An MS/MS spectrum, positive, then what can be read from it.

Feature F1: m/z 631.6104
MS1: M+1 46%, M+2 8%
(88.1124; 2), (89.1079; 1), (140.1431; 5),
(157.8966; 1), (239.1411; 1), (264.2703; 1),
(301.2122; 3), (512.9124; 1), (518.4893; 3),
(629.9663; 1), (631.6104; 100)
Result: By mass alone: 140.1431 C9H18N+, 89.1079 C4H13N2+, 88.1124 C5H14N+. Formula: undetermined. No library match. tR 3.8 min. Collision energy 25.

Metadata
Source: Mus musculus
Mass spectrometer: Thermo Q Exactive Plus Orbitrap
Genotype: wild type
Treatment: 24 h fasting then N-acetylcysteine
Material: liver
Time: 3 h NAC
Method: positive mode, reversed phase C18
Project: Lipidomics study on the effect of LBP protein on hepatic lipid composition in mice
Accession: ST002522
